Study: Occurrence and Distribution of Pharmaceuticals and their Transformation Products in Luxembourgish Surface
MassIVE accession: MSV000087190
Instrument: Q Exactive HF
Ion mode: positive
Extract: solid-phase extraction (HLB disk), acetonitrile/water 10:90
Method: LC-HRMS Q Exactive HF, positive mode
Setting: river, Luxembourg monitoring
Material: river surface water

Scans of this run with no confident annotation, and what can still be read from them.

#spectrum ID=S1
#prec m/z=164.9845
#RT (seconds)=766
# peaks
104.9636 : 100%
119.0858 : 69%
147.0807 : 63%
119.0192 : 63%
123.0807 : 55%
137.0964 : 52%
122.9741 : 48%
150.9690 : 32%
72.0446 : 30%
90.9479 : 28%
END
Likely iron adduct ion: FeC3H9O4+. A better scan would help confirm this.

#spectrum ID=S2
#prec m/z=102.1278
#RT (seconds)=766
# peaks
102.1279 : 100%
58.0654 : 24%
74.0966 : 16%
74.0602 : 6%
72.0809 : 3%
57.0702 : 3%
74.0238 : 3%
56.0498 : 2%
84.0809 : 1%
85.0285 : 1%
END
C6H16N+; most likely C6H15N as [M+H]+. No structure assigned. Class: Organonitrogen compounds.
Peak formulas, by exact mass: 57.0702 C4H9+ loss of C2H7N; 58.0654 C3H8N+ loss of C3H8; 72.0809 C4H10N+ loss of C2H6; 74.0966 C4H12N+ loss of C2H4; 102.1279 precursor
Ranked candidates for C6H15N [M+H]+: Triethylamine, CCN(CC)CC (56%); something else (44%)

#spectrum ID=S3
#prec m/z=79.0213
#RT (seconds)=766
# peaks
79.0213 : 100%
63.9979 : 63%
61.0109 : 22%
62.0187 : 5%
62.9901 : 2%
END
C2H6OS, seen as [M+H]+; assigned to Dimethyl sulfoxide, C[S+](C)[O-].
Peak formulas, by exact mass: 61.0109 C2H5S+ loss of H2O; 79.0213 precursor
Ranked candidates for C2H6OS [M+H]+: Dimethyl sulfoxide, C[S+](C)[O-] (90%); something else (10%)

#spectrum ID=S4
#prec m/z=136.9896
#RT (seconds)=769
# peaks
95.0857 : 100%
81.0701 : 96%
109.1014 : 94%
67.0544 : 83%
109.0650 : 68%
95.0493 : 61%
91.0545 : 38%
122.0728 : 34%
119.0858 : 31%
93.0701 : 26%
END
No confident match or formula.

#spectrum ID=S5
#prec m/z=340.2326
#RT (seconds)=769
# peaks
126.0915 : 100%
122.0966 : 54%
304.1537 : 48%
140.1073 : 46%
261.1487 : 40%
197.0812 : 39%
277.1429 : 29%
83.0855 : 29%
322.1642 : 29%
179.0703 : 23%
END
Tentative composition C15H34NO7+. This ion alone may not settle the call.
Peak formulas, by exact mass: 83.0855 C6H11+; 179.0703 C10H11O3+ loss of C5H23NO4

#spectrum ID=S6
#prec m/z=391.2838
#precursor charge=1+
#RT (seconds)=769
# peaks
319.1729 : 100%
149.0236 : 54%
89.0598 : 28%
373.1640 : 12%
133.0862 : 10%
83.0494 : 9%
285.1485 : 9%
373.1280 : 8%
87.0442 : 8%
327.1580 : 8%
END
C24H39O4+; most likely C24H38O4 as [M+H]+. No structure assigned.

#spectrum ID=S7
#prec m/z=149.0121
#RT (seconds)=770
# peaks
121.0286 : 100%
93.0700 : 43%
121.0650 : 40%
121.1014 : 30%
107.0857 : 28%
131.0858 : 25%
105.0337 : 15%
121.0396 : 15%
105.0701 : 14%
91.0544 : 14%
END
Unknown.

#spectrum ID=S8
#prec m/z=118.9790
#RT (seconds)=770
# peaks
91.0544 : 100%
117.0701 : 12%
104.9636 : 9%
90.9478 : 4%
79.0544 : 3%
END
Not annotated.

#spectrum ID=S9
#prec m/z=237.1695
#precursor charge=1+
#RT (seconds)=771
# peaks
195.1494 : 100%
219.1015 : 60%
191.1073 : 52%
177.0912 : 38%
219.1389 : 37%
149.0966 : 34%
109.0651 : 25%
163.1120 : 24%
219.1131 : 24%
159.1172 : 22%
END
No annotation.

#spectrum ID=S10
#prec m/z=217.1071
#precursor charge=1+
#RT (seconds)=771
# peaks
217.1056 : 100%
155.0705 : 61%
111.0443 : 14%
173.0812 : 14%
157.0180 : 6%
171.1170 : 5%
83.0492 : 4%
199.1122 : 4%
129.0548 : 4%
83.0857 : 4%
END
Formula candidates: C10H17O5+, score 0.84. Top candidate: [M+H]+ of C10H16O5. Assuming C10H17O5+: main product ions: 173.0812 C8H13O4+, 155.0705 C8H11O3+, 129.0548 C6H9O3+, 111.0443 C6H7O2+, 83.0857 C6H11+, 83.0492 C5H7O+.

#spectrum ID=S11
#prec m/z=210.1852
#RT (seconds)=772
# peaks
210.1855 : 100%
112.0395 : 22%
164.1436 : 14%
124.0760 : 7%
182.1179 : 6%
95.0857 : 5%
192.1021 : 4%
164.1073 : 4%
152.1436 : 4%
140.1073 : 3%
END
Tentative composition C13H24NO+.
Peak formulas, by exact mass: 95.0857 C7H11+ loss of C6H13NO; 124.0760 C7H10NO+ loss of C6H14; 140.1073 C8H14NO+ loss of C5H10; 152.1436 C10H18N+ loss of C3H6O; 164.1436 C11H18N+ loss of C2H6O; 210.1855 precursor

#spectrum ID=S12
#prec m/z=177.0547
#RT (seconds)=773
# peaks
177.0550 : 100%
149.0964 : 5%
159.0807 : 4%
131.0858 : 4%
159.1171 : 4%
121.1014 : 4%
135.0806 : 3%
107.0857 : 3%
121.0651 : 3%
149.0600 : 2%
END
Tentative composition C10H9O3+.

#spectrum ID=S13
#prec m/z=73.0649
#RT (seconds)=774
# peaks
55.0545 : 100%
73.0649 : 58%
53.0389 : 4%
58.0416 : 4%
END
C4H9O+; most likely C4H8O as [M+H]+. No structure assigned.
Peak formulas, by exact mass: 55.0545 C4H7+ loss of H2O; 73.0649 precursor
Ranked candidates for C4H8O [M+H]+: Butanone, CCC(C)=O (47%); 2-methylpropanal, CC(C)C=O (11%); something else (42%)

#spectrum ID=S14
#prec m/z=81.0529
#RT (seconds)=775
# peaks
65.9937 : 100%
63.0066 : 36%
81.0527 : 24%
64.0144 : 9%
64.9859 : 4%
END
Tentative composition C5H6N+. What was isolated is the M+1 isotope of that ion.

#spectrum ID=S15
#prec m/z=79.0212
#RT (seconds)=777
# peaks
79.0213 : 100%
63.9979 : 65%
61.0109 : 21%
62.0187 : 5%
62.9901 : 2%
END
C2H6OS, seen as [M+H]+; assigned to Dimethyl sulfoxide, C[S+](C)[O-].
Peak formulas, by exact mass: 61.0109 C2H5S+ loss of H2O; 79.0213 precursor
Ranked candidates for C2H6OS [M+H]+: Dimethyl sulfoxide, C[S+](C)[O-] (90%); something else (10%)

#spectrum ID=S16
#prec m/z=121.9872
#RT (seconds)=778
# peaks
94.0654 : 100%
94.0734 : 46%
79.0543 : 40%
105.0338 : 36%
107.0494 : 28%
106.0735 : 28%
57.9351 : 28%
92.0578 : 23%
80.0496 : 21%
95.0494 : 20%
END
Unknown.

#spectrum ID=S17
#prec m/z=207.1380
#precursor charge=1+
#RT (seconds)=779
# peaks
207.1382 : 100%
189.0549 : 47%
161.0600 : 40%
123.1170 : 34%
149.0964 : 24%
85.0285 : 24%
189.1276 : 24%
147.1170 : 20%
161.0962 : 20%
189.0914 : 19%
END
The ion is C13H19O2+.
Peak formulas, by exact mass: 85.0285 C4H5O2+ loss of C9H14; 123.1170 C9H15+ loss of C4H4O2; 147.1170 C11H15+ loss of C2H4O2; 149.0964 C10H13O+ loss of C3H6O; 161.0962 C11H13O+ loss of C2H6O; 189.1276 C13H17O+ loss of H2O; 207.1382 precursor
Ranked candidates for C13H18O2 [M+H]+: CC1=C(C(=O)C=CCO)C(C)(C)CC=C1 (16%); CC(=O)C=C(O)C1=C(C)C=CCC1(C)C (9%); something else (75%)

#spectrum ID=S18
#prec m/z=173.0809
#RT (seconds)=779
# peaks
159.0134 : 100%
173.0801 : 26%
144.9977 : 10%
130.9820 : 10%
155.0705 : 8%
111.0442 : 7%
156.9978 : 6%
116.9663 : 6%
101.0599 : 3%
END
Tentative composition C8H13O4+. May be an in-source fragment. Some main peaks are unassigned, so the spectrum may be mixed.

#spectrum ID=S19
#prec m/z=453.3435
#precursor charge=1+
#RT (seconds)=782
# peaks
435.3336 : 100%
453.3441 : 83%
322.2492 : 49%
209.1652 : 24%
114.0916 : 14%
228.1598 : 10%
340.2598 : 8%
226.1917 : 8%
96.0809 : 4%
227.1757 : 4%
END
[M+H]+ of C24H44N4O4; best candidate, uncertain: O=C1CCCCCNC(=O)CCCCCNC(=O)CCCCCNC(=O)CCCCCN1.
Peak formulas, by exact mass: 96.0809 C6H10N+; 114.0916 C6H12NO+; 209.1652 C12H21N2O+; 226.1917 C12H24N3O+; 228.1598 C12H22NO3+; 322.2492 C18H32N3O2+ loss of C6H13NO2; 340.2598 C18H34N3O3+ loss of C6H11NO; 435.3336 C24H43N4O3+ loss of H2O; 453.3441 precursor
Ranked candidates for C24H44N4O4 [M+H]+: O=C1CCCCCNC(=O)CCCCCNC(=O)CCCCCNC(=O)CCCCCN1 (64%); something else (36%)

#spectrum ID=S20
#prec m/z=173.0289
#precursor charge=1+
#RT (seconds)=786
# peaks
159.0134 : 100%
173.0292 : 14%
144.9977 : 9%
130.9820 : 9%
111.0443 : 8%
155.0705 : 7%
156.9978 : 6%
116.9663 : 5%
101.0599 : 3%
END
By mass alone: 111.0443 C6H7O2+.

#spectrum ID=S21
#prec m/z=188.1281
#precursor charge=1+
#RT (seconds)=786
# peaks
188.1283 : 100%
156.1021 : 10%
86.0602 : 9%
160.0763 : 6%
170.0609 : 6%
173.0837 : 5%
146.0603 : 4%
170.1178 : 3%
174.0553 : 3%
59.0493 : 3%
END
The ion is C9H18NO3+.

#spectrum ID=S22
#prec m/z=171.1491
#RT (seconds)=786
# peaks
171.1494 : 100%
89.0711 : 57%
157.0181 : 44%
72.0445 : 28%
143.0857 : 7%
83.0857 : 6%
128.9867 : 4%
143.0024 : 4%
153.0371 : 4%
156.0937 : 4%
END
[M+H]+ of C9H18N2O; best candidate, uncertain: 3-Cyclohexyl-1,1-dimethylurea, CN(C)C(=O)NC1CCCCC1.
Peak formulas, by exact mass: 72.0445 C3H6NO+ loss of C6H13N; 83.0857 C6H11+ loss of C3H8N2O; 89.0711 C3H9N2O+ loss of C6H10; 171.1494 precursor
Ranked candidates for C9H18N2O [M+H]+: 3-Cyclohexyl-1,1-dimethylurea, CN(C)C(=O)NC1CCCCC1 (52%); something else (48%)

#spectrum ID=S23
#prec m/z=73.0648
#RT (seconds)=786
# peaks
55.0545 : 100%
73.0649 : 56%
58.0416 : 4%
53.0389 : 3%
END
C4H9O+; most likely C4H8O as [M+H]+. No structure assigned.
Peak formulas, by exact mass: 55.0545 C4H7+ loss of H2O; 73.0649 precursor
Ranked candidates for C4H8O [M+H]+: Butanone, CCC(C)=O (47%); 2-methylpropanal, CC(C)C=O (11%); something else (42%)

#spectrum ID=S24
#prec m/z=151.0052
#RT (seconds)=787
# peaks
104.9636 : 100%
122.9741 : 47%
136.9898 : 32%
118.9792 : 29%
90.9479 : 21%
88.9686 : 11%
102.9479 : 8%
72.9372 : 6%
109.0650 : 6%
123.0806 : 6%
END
Reads as inorganic or metal-containing ion.

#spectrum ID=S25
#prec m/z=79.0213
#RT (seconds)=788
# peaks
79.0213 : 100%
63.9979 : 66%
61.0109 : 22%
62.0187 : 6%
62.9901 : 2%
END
C2H6OS, seen as [M+H]+; assigned to Dimethyl sulfoxide, C[S+](C)[O-].
Peak formulas, by exact mass: 61.0109 C2H5S+ loss of H2O; 79.0213 precursor
Ranked candidates for C2H6OS [M+H]+: Dimethyl sulfoxide, C[S+](C)[O-] (90%); something else (10%)

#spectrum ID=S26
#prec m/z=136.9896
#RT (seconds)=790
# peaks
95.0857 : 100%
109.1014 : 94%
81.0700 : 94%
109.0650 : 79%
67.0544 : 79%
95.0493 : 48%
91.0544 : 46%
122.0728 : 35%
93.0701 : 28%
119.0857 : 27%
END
Not annotated.

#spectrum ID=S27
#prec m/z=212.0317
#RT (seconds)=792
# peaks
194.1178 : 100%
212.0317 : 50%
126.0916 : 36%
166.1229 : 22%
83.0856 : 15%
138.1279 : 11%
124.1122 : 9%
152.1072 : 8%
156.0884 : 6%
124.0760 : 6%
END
No confident match or formula.

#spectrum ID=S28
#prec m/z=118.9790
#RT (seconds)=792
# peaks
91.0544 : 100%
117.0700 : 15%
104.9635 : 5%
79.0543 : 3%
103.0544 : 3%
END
Not annotated.

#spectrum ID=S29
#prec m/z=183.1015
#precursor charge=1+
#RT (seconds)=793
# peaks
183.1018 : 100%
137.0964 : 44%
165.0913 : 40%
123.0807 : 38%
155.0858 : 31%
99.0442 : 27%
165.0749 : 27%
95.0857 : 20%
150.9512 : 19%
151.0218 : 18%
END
Mass differences fit H2O to 165.0913, CH2O2 to 137.0964, C2H4O2 to 123.0807. Formula candidates: C10H15O3+, score 0.84. Top candidate: [M+H]+ of C10H14O3. Assuming C10H15O3+: assigned ions: 165.0913 C10H13O2+, 137.0964 C9H13O+, 123.0807 C8H11O+, 99.0442 C5H7O2+, 95.0857 C7H11+.

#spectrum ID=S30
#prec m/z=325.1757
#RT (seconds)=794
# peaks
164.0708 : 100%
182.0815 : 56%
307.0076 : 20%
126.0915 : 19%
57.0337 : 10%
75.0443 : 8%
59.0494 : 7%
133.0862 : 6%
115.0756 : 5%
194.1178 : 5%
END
C16H25N2O5+; most likely C16H24N2O5 as [M+H]+. No structure assigned.
Peak formulas, by exact mass: 57.0337 C3H5O+; 59.0494 C3H7O+; 75.0443 C3H7O2+; 115.0756 C6H11O2+; 126.0915 C7H12NO+ loss of C9H13NO4; 133.0862 C6H13O3+ loss of C10H12N2O2; 164.0708 C9H10NO2+ loss of C7H15NO3; 182.0815 C9H12NO3+ loss of C7H13NO2; 194.1178 C11H16NO2+ loss of C5H9NO3

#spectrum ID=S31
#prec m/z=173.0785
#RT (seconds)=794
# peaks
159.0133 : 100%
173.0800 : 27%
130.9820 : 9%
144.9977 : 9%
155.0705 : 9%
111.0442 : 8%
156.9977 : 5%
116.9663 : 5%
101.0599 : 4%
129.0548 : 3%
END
Tentative composition C6H14NaO4+. This ion alone may not settle the call. Some main peaks are unassigned, so the spectrum may be mixed.

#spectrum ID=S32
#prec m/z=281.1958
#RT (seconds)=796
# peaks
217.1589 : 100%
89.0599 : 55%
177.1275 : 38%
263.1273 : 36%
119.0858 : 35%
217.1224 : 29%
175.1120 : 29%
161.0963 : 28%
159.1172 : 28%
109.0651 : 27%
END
By mass alone: 89.0599 C4H9O2+. Possible markers: 89.0599 (polyethylene glycol unit).

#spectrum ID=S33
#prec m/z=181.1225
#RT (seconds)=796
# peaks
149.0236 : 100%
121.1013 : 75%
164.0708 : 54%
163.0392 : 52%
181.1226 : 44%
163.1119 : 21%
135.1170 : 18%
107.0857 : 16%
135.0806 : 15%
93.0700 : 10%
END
C11H17O2+; most likely C11H16O2 as [M+H]+. No structure assigned.

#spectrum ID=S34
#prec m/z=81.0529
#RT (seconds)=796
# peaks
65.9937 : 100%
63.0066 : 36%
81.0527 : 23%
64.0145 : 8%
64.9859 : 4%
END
Tentative composition C5H6N+. What was isolated is the M+1 isotope of that ion.
